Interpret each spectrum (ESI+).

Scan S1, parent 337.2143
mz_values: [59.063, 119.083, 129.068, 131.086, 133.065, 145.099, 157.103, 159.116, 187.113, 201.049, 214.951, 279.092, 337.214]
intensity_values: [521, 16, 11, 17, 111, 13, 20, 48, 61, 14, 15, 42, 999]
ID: Ion formula probably C18H34KO3+. Another ion of the same compound would help confirm this. tR 1.1 min.

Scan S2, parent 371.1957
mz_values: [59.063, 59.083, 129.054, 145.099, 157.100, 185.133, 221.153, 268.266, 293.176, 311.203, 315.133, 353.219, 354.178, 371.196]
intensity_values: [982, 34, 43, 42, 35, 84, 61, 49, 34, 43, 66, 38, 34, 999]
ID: The ion is C21H27N2O4+. Another ion of the same compound would help confirm this. tR 1.1 min.

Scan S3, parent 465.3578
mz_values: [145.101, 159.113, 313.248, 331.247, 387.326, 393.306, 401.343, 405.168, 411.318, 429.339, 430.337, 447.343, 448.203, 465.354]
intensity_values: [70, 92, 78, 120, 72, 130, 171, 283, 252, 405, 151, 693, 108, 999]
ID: Ion formula probably C28H49O5+. tR 1.1 min.

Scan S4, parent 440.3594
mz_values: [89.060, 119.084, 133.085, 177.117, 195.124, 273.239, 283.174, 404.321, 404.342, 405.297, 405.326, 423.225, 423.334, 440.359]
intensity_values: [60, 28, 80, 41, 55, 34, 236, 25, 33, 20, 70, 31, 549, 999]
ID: Ion C22H50NO7+, likely [M+NH4]+ of C22H46O7; structure open. This scan alone may not settle the call. Estimated probability 0.88. tR 1.1 min.
Structure candidates for C22H46O7 [M+NH4]+, most likely first: CCCCCCCCCCOCCOCCOCCOCCOCCOCCO, p=45%; CC(C)CCCCCCCOCCOCCOCCOCCOCCOCCO, p=3%; CCCCCC(CCC)COCCOCCOCCOCCOCCOCCO, p=3%; none of these, p=49%
Peak assignments: 89.060 C4H9O2+; 133.085 C6H13O3+; 195.124 C8H19O5+; 283.174 C12H27O7+; 423.334 C22H47O7+ (loss of NH3); 440.359 C22H50NO7+ precursor

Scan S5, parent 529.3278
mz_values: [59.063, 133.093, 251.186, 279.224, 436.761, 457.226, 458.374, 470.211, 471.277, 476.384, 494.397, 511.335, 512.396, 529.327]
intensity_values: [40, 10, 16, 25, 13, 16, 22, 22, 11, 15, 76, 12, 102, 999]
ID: Ion formula probably C30H50KO5+. Another ion of the same compound would help confirm this. tR 1.2 min.

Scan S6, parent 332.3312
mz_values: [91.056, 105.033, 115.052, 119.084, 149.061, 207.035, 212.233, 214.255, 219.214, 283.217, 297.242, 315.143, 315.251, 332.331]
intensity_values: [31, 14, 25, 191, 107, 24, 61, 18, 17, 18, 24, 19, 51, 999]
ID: The ion is C23H42N+. This scan alone may not settle the call. tR 1.2 min.

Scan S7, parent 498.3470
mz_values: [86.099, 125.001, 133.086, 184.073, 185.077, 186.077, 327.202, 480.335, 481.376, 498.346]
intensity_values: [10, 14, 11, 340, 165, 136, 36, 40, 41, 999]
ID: The ion is C24H51NO7P+. The selected precursor is its M+2 isotope peak. tR 1.4 min.

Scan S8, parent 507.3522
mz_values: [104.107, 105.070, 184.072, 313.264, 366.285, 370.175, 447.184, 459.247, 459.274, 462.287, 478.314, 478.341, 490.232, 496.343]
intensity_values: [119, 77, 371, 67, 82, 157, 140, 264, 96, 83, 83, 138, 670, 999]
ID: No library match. No formula scored well. By mass alone: 105.070 C8H9+, 104.107 C5H14NO+. tR 1.5 min.

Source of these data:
Run type: pooled QC
Method: reversed-phase LC-MS QTOF positive mode
Dataset: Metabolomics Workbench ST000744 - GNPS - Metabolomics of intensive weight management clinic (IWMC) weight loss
Tags: Metabolomics Workbench, ST000744, MS analysis
